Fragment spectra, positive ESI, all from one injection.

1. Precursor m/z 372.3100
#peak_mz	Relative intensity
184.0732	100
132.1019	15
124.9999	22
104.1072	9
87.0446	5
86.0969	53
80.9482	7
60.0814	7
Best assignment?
Small ions: 104.1072 C5H14NO+, 87.0446 C4H7O2+, 86.0969 C5H12N+, 60.0814 C3H10N+. Observed at 0.5 min.

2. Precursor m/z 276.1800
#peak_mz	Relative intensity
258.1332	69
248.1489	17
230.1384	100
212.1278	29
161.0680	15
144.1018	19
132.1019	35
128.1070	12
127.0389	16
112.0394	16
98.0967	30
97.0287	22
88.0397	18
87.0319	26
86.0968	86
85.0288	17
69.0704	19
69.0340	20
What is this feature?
Reads as inorganic or metal-containing ion. A better scan would help confirm this. Estimated probability 0.78. Observed at 0.5 min.

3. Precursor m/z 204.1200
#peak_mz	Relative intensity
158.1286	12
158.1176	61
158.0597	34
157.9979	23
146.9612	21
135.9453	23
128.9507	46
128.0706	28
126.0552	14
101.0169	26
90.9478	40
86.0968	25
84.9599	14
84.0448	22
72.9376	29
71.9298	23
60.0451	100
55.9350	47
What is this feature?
Reads as inorganic or metal-containing ion. A better scan would help confirm this. Estimated probability 0.78. Observed at 0.5 min.

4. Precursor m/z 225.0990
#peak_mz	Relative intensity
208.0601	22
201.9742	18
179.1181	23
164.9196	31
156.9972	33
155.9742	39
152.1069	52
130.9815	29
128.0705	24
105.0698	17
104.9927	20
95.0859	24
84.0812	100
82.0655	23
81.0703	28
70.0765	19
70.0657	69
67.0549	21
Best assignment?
Reads as inorganic or metal-containing ion. A better scan would help confirm this. Estimated probability 0.78. Observed at 0.5 min.

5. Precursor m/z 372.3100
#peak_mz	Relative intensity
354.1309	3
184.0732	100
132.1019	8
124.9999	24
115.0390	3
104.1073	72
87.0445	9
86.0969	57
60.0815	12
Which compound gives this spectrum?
Small ions: 104.1073 C5H14NO+, 87.0445 C4H7O2+, 86.0969 C5H12N+, 60.0815 C3H10N+. Often a marker: 104.1073 (choline); isomers are possible. Observed at 0.5 min.

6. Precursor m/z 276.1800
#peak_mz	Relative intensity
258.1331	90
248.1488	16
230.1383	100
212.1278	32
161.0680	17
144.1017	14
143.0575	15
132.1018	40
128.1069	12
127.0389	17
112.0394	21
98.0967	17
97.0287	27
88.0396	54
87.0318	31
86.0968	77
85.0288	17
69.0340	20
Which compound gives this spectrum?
Reads as inorganic or metal-containing ion. A better scan would help confirm this. Estimated probability 0.78. Observed at 0.5 min.

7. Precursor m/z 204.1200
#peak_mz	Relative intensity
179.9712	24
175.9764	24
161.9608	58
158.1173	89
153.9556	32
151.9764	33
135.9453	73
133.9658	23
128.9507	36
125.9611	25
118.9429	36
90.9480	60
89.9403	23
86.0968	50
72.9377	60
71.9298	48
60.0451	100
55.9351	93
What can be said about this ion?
Reads as inorganic or metal-containing ion. A better scan would help confirm this. Estimated probability 0.78. Observed at 0.5 min.

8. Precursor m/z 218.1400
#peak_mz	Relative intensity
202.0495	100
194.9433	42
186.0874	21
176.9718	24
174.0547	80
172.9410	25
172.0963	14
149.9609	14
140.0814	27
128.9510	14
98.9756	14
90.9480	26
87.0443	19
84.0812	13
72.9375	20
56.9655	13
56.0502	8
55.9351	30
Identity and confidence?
Composition C10H20NO4+; not identified further. A better scan would help confirm this. Some main peaks are unassigned, so the spectrum may be mixed. Observed at 0.5 min.

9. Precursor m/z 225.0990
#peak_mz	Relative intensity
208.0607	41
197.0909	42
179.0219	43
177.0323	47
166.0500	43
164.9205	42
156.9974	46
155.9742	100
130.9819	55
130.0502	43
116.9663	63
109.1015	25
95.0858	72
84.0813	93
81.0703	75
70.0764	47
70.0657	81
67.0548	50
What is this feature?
Reads as inorganic or metal-containing ion. A better scan would help confirm this. Estimated probability 0.78. Observed at 0.5 min.

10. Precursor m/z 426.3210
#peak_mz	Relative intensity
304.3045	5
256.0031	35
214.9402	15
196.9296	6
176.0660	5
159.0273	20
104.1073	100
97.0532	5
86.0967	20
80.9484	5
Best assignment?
Ion formula probably C24H44NO5+. Estimated probability 0.51. Observed at 0.5 min.
Chance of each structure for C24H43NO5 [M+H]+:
- CCCCCCCCCCCC(CC1OC(=O)C1C)OC(=O)C(CC(C)C)NC=O: 0.19
- other: 0.81
Assigned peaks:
- 104.1073 = C5H14NO+
- 86.0967 = C5H12N+

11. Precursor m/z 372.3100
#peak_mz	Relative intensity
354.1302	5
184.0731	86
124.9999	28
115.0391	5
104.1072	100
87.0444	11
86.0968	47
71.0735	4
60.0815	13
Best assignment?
Small ions: 104.1072 C5H14NO+, 87.0444 C4H7O2+, 86.0968 C5H12N+, 60.0815 C3H10N+. Often a marker: 104.1072 (choline); isomers are possible. Observed at 0.5 min.

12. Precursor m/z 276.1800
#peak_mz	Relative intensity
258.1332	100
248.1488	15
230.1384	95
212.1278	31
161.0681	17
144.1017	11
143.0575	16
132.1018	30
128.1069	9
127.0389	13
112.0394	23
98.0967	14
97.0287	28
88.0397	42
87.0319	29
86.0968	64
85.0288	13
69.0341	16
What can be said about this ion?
Reads as inorganic or metal-containing ion. A better scan would help confirm this. Estimated probability 0.78. Observed at 0.5 min.

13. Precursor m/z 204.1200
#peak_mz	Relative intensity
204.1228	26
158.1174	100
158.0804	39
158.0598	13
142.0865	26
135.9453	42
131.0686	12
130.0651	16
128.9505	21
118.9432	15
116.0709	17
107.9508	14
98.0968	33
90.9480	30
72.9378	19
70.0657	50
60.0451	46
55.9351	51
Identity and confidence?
Reads as inorganic or metal-containing ion. A better scan would help confirm this. Estimated probability 0.78. Observed at 0.5 min.

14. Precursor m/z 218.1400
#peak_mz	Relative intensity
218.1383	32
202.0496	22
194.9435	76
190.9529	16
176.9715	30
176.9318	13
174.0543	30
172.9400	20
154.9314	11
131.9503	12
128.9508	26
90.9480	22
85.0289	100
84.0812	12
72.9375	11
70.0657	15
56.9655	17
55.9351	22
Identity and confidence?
Ion formula probably C10H20NO4+. Some main peaks are unassigned, so the spectrum may be mixed. Observed at 0.5 min.

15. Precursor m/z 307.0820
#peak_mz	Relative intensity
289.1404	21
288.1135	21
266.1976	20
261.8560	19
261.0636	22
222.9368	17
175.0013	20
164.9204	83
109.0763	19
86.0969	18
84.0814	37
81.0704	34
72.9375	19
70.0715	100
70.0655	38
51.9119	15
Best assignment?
Small ions: 109.0763 C6H9N2+, 86.0969 C5H12N+, 84.0814 C5H10N+, 81.0704 C6H9+, 70.0655 C4H8N+. Often a marker: 86.0969 (leucine or isoleucine immonium), 84.0814 (lysine or pipecolate immonium), 70.0655 (proline immonium); isomers are possible. Observed at 0.6 min.

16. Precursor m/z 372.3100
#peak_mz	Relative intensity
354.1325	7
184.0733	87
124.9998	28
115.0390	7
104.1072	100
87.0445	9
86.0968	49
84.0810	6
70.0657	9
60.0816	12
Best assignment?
Small ions: 104.1072 C5H14NO+, 87.0445 C4H7O2+, 86.0968 C5H12N+, 84.0810 C5H10N+, 70.0657 C4H8N+, 60.0816 C3H10N+. Often a marker: 104.1072 (choline); isomers are possible. Observed at 0.6 min.

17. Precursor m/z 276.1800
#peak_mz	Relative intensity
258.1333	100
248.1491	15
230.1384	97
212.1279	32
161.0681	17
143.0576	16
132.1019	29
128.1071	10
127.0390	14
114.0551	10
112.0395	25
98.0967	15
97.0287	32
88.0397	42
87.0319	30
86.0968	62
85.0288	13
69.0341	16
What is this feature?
Reads as inorganic or metal-containing ion. A better scan would help confirm this. Estimated probability 0.78. Observed at 0.6 min.

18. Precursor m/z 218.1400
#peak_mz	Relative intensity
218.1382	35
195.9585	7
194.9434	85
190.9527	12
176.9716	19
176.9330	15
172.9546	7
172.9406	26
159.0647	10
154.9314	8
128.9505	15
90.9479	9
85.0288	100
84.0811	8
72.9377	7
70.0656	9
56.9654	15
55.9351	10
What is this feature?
Ion formula probably C10H20NO4+. Some main peaks are unassigned, so the spectrum may be mixed. Observed at 0.6 min.

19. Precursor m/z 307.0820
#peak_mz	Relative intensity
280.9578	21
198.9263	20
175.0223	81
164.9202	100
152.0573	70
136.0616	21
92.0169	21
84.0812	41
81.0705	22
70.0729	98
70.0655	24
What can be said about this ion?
Small ions: 84.0812 C5H10N+, 81.0705 C6H9+, 70.0655 C4H8N+. Often a marker: 84.0812 (lysine or pipecolate immonium), 70.0655 (proline immonium); isomers are possible. Observed at 0.6 min.

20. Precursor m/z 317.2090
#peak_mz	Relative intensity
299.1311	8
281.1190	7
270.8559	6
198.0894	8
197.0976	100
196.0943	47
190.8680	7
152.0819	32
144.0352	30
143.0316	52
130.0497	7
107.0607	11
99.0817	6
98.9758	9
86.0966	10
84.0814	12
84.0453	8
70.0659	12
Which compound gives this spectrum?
Ion formula probably C15H29N2O5+. A better scan would help confirm this. Observed at 0.6 min.

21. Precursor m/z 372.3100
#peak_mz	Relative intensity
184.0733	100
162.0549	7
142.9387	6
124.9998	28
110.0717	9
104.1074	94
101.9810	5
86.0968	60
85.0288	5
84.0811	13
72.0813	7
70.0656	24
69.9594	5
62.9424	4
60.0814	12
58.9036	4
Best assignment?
Small ions: 104.1074 C5H14NO+, 86.0968 C5H12N+, 85.0288 C4H5O2+, 84.0811 C5H10N+, 72.0813 C4H10N+, 70.0656 C4H8N+, 60.0814 C3H10N+. Often a marker: 104.1074 (choline), 70.0656 (proline immonium); isomers are possible. Observed at 0.6 min.

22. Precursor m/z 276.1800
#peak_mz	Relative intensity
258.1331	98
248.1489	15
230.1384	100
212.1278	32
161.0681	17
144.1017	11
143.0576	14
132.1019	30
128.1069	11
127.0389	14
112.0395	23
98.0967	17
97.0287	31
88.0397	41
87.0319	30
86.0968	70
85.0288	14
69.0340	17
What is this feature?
Reads as inorganic or metal-containing ion. A better scan would help confirm this. Estimated probability 0.78. Observed at 0.6 min.

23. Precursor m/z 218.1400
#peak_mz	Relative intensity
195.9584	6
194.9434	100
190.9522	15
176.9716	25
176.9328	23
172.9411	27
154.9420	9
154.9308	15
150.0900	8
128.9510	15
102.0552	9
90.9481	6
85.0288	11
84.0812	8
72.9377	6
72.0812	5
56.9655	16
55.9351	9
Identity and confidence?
Ion formula probably C10H20NO4+. Some main peaks are unassigned, so the spectrum may be mixed. Observed at 0.6 min.

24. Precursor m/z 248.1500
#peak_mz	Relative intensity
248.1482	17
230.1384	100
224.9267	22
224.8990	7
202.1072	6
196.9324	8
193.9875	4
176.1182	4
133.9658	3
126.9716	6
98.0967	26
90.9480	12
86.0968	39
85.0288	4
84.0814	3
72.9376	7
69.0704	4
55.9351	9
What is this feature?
Ion formula probably C11H22NO5+. A better scan would help confirm this. Estimated probability 0.81. Observed at 0.6 min.
Assigned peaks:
- 248.1482 = C11H22NO5+ (precursor)
- 230.1384 = C11H20NO4+
- 202.1072 = C9H16NO4+
- 98.0967 = C6H12N+
- 86.0968 = C5H12N+
- 85.0288 = C4H5O2+

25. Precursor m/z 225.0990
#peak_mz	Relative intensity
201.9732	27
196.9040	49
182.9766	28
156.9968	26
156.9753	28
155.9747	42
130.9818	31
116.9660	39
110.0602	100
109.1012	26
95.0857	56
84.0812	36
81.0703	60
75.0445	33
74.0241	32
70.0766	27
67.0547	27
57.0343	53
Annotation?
Reads as inorganic or metal-containing ion. A better scan would help confirm this. Estimated probability 0.78. Observed at 0.6 min.

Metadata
MS platform: Q Exactive
Preparation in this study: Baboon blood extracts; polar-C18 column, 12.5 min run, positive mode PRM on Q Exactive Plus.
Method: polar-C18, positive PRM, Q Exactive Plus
Run type: pooled QC
Data set: Massive UTEP BB Pos PRM 04192019
Accession: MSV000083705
